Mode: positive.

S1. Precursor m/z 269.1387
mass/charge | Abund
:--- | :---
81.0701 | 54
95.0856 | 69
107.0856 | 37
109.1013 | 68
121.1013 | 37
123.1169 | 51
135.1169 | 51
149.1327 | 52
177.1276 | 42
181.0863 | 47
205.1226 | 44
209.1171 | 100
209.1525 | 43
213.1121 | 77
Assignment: C14H21O5+; most likely C14H20O5 as [M+H]+. No structure assigned. Observed at 607 s.
Peaks:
m/z 81.0701 C6H9+
m/z 95.0856 C7H11+
m/z 107.0856 C8H11+
m/z 109.1013 C8H13+
m/z 121.1013 C9H13+
m/z 123.1169 C9H15+
m/z 135.1169 C10H15+
m/z 149.1327 C11H17+
m/z 177.1276 C12H17O+ (loss of C2H4O4)
m/z 181.0863 C10H13O3+ (loss of C4H8O2)
m/z 205.1226 C13H17O2+ (loss of CH2O2 + H2O)
m/z 209.1171 C12H17O3+ (loss of C2H4O2)
m/z 213.1121 C11H17O4+ (loss of C3H4O)

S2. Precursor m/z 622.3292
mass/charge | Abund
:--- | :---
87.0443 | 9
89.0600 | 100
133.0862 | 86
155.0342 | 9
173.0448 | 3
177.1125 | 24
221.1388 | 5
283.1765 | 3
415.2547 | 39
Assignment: Fragments with one fitting formula: 155.0342 C7H7O4+, 133.0862 C6H13O3+, 89.0600 C4H9O2+, 87.0443 C4H7O2+. Commonly read as 133.0862 (polyethylene glycol unit), 89.0600 (polyethylene glycol unit), though other structures fit. Observed at 250 s.

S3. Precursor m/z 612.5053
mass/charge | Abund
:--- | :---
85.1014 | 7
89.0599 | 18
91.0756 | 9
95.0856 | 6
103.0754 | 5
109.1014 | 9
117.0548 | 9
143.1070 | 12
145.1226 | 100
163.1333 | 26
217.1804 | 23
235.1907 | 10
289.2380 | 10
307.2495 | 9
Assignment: C32H70NO9+; most likely C32H66O9 as [M+NH4]+. No structure assigned. Observed at 675 s.
Ranked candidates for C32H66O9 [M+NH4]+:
CCC(O)COC(CC)COC(CC)COC(CC)COC(CC)COC(CC)COC(CC)COC(CC)CO: 10%
OCCCCOCCCCOCCCCOCCCCOCCCCOCCCCOCCCCOCCCCO: 7%
none of these: 83%
Peaks:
m/z 85.1014 C6H13+
m/z 91.0756 C4H11O2+
m/z 95.0856 C7H11+
m/z 103.0754 C5H11O2+
m/z 109.1014 C8H13+
m/z 117.0548 C5H9O3+
m/z 143.1070 C8H15O2+
m/z 145.1226 C8H17O2+
m/z 163.1333 C8H19O3+
m/z 217.1804 C12H25O3+
m/z 235.1907 C12H27O4+
m/z 289.2380 C16H33O4+

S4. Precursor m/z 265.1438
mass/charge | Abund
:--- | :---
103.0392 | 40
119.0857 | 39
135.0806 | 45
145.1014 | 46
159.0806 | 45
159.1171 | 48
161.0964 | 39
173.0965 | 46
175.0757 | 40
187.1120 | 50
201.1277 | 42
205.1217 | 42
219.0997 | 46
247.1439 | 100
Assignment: C15H21O4+; most likely C15H20O4 as [M+H]+. No structure assigned. Observed at 232 s.
Peaks:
m/z 103.0392 C4H7O3+
m/z 119.0857 C9H11+
m/z 135.0806 C9H11O+
m/z 145.1014 C11H13+
m/z 159.0806 C11H11O+
m/z 159.1171 C12H15+
m/z 161.0964 C11H13O+
m/z 173.0965 C12H13O+ (loss of C3H8O3)
m/z 175.0757 C11H11O2+ (loss of C4H10O2)
m/z 187.1120 C13H15O+ (loss of C2H6O3)
m/z 201.1277 C14H17O+ (loss of CH2O2 + H2O)

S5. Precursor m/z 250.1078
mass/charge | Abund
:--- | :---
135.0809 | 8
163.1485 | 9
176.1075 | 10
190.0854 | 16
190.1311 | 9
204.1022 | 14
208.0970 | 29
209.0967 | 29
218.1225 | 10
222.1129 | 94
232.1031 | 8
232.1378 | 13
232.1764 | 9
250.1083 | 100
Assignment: Tentative composition C13H16NO4+. Observed at 536 s.
Peaks:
m/z 135.0809 C9H11O+
m/z 176.1075 C11H14NO+ (loss of C2H2O3)
m/z 204.1022 C12H14NO2+ (loss of CH2O2)
m/z 208.0970 C11H14NO3+ (loss of C2H2O)
m/z 222.1129 C12H16NO3+ (loss of CO)
m/z 250.1083 precursor

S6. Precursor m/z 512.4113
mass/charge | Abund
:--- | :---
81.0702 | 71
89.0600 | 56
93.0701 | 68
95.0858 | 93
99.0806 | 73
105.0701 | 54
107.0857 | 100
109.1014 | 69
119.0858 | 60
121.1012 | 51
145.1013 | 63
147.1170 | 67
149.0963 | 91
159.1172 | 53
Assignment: Tentative composition C33H54NO3+. Observed at 719 s.
Peaks:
m/z 81.0702 C6H9+
m/z 93.0701 C7H9+
m/z 95.0858 C7H11+
m/z 99.0806 C6H11O+
m/z 105.0701 C8H9+
m/z 107.0857 C8H11+
m/z 109.1014 C8H13+
m/z 119.0858 C9H11+
m/z 121.1012 C9H13+
m/z 145.1013 C11H13+
m/z 147.1170 C11H15+
m/z 149.0963 C10H13O+
m/z 159.1172 C12H15+

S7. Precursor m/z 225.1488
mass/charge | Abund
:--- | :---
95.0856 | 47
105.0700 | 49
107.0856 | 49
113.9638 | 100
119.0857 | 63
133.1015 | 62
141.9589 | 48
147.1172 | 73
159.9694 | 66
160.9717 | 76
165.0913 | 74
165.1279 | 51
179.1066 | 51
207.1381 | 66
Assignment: Composition C13H21O3+; not identified further. Observed at 810 s.
Peaks:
m/z 95.0856 C7H11+
m/z 105.0700 C8H9+
m/z 107.0856 C8H11+
m/z 119.0857 C9H11+
m/z 133.1015 C10H13+ (loss of C3H8O3)
m/z 147.1172 C11H15+ (loss of C2H6O3)
m/z 165.0913 C10H13O2+ (loss of C3H8O)
m/z 165.1279 C11H17O+ (loss of C2H4O2)
m/z 179.1066 C11H15O2+ (loss of C2H6O)
m/z 207.1381 C13H19O2+ (loss of H2O)

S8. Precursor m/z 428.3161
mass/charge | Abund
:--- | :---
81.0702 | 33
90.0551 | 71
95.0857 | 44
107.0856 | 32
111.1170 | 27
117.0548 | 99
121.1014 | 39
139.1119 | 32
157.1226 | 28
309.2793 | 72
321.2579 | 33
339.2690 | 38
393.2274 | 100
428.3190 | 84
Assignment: Tentative composition C27H42NO3+. Class: Steroids and steroid derivatives. This scan alone may not settle the call. Observed at 585 s.
Peaks:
m/z 81.0702 C6H9+
m/z 90.0551 C3H8NO2+
m/z 95.0857 C7H11+
m/z 107.0856 C8H11+
m/z 111.1170 C8H15+
m/z 117.0548 C5H9O3+
m/z 121.1014 C9H13+
m/z 139.1119 C9H15O+
m/z 157.1226 C9H17O2+
m/z 309.2793 C20H37O2+
m/z 321.2579 C24H33+
m/z 339.2690 C24H35O+ (loss of C3H7NO2)
m/z 428.3190 precursor

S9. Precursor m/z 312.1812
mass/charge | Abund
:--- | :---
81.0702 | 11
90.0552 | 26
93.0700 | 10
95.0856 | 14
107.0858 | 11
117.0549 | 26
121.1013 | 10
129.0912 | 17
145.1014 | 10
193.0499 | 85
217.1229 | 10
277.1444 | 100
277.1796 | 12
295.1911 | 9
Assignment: Tentative composition C16H26NO5+. Another ion of the same compound would help confirm this. Observed at 522 s.
Peaks:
m/z 81.0702 C6H9+
m/z 93.0700 C7H9+
m/z 95.0856 C7H11+
m/z 107.0858 C8H11+
m/z 117.0549 C5H9O3+
m/z 121.1013 C9H13+
m/z 129.0912 C7H13O2+
m/z 145.1014 C11H13+
m/z 217.1229 C14H17O2+ (loss of C2H9NO3)
m/z 277.1444 C16H21O4+ (loss of H2O + NH3)

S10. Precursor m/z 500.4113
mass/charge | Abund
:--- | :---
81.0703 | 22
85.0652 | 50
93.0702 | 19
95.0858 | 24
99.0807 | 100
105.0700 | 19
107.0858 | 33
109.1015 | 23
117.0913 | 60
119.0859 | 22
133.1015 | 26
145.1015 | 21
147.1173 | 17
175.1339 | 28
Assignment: C32H54NO3+; most likely C32H50O3 as [M+NH4]+. No structure assigned. Observed at 721 s.
Peaks:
m/z 81.0703 C6H9+
m/z 85.0652 C5H9O+
m/z 93.0702 C7H9+
m/z 95.0858 C7H11+
m/z 99.0807 C6H11O+
m/z 105.0700 C8H9+
m/z 107.0858 C8H11+
m/z 109.1015 C8H13+
m/z 117.0913 C6H13O2+
m/z 119.0859 C9H11+
m/z 133.1015 C10H13+
m/z 145.1015 C11H13+
m/z 147.1173 C11H15+
m/z 175.1339 C9H19O3+

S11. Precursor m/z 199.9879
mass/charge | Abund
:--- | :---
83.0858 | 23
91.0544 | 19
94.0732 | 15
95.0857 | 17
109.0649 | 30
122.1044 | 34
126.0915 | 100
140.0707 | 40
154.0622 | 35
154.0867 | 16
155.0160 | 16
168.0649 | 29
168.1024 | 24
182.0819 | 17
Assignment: Likely inorganic or metal-containing ion. This scan alone may not settle the call. Observed at 900 s.

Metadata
Source given for the study: environmental samples
Instrument: Q Exactive
Sample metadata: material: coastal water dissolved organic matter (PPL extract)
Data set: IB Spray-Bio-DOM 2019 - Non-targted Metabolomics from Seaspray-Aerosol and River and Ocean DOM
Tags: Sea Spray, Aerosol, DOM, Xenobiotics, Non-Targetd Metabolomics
